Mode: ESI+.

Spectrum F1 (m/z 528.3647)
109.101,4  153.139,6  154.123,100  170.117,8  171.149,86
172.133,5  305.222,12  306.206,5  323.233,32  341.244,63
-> Small ions: 171.149 C9H19N2O+, 154.123 C9H16NO+, 153.139 C9H17N2+. Ranked ion formulas (unconfirmed): C27H50N3O7+ (score 0.22, explains 100%). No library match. RT = 6.7 min

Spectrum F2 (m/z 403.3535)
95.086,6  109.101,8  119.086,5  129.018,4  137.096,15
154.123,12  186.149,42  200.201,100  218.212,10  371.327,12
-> Precursor loses CH4O to 371.327. Ranked ion formulas (unconfirmed): C22H47N2O4+ (score 0.86, explains 97%). If C22H47N2O4+: fragments: 371.327 C21H43N2O3+, 218.212 C12H28NO2+, 200.201 C12H26NO+, 186.149 C10H20NO2+, 154.123 C9H16NO+, 137.096 C9H13O+, 129.018 C5H5O4+, 119.086 C9H11+, 109.101 C8H13+, 95.086 C7H11+. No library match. RT = 7.4 min

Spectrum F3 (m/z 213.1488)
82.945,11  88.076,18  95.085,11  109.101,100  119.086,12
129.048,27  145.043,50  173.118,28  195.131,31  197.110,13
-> Small ions: 173.118 C9H17O3+, 109.101 C8H13+, 95.085 C7H11+. No confident formula. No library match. RT = 5.7 min

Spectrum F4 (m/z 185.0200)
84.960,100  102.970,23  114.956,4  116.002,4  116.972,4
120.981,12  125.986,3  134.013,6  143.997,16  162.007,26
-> Likely inorganic or metal-containing ion. (p = 0.80). RT = 8.7 min

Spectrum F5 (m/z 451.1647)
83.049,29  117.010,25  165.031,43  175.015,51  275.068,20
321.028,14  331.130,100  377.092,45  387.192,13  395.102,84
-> Precursor loses C4H8 to 395.102. Ranked ion formulas (unconfirmed): C19H33O8P2+ (score 0.62, explains 95%). If right, neutral C19H32O8P2, [M+H]+. If C19H33O8P2+: main product ions: 395.102 C15H25O8P2+, 377.092 C15H23O7P2+, 321.028 C11H15O7P2+, 175.015 C6H8O4P+, 165.031 C5H10O4P+, 83.049 C5H7O+. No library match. RT = 8.0 min

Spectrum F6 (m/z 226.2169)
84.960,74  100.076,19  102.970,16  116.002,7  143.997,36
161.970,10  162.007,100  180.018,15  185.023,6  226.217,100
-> The ion is C14H28NO+. Another ion of the same compound would help confirm this. Much of the strong signal is not assigned to this ion. RT = 7.5 min

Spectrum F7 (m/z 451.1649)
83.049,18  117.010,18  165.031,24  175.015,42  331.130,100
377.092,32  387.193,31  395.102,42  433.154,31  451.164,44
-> Precursor loses H2O to 433.154, C4H8 to 395.102. Ranked ion formulas (unconfirmed): C19H33O8P2+ (score 0.66, explains 100%). If right, neutral C19H32O8P2, [M+H]+. If C19H33O8P2+: main product ions: 433.154 C19H31O7P2+, 395.102 C15H25O8P2+, 377.092 C15H23O7P2+, 175.015 C6H8O4P+, 165.031 C5H10O4P+, 83.049 C5H7O+. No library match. RT = 8.4 min

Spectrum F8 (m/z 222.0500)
79.054,2  83.086,31 [C6H11+ loss of C2H6BrNO]  86.060,7 [C4H8NO+ loss of C4H9Br]  97.101,43 [C7H13+ loss of CH4BrNO]  100.076,3 [C5H10NO+ loss of C3H7Br]
100.112,7 [C6H14N+ loss of C2H3BrO]  107.085,5 [C8H11+ loss of H6BrNO]  125.096,25  142.123,11 [C8H16NO+ loss of HBr]  222.049,100 [precursor]
-> Tentatively 8-bromooctanamide, NC(=O)CCCCCCCBr (C8H16BrNO, [M+H]+). (p = 0.51). RT = 7.0 min.
Possible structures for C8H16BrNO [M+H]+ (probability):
  0.51 8-bromooctanamide, NC(=O)CCCCCCCBr
  0.49 none of these

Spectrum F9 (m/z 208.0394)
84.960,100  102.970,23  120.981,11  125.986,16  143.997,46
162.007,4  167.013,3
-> Likely calcium adduct ion: CaC7H10N3O2+. (p = 0.80). RT = 7.2 min

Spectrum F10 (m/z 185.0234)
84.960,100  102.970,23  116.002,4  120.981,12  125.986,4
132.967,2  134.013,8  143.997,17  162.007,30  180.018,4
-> Likely calcium adduct ion: CaC5H9N2O3+. (p = 0.93). RT = 7.0 min

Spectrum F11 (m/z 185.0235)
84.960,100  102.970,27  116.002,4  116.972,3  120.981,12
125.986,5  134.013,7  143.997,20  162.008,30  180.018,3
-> Likely calcium adduct ion: CaC5H9N2O3+. (p = 0.93). RT = 5.6 min

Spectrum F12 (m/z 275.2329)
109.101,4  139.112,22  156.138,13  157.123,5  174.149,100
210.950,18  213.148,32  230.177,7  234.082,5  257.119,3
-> Small ions: 174.149 C9H20NO2+, 156.138 C9H18NO+. Ranked ion formulas (unconfirmed): C14H31N2O3+ (score 0.34, explains 46%). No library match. RT = 5.7 min

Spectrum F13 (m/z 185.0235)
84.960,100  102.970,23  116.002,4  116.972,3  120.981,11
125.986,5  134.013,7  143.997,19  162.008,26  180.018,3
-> Likely calcium adduct ion: CaC5H9N2O3+. (p = 0.93). RT = 5.2 min

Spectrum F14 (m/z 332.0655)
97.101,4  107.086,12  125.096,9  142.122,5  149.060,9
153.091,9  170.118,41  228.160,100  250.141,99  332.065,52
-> Best ion formula, uncertain: C15H16ClNNaO4+. Another ion of the same compound would help confirm this. Much of the strong signal is not assigned to this ion. RT = 6.6 min

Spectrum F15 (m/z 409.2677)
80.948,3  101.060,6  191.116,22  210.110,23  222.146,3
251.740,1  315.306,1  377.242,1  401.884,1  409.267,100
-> Small ions: 101.060 C5H9O2+. Ranked ion formulas (unconfirmed): C20H38N2NaO5+ (score 0.10, explains 77%). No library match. RT = 8.0 min

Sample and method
Source given for the study: environmental samples
Mass spectrometer: Q Exactive
Extract: solid-phase extraction (PPL)
Setting: coral reef, Moorea
Material: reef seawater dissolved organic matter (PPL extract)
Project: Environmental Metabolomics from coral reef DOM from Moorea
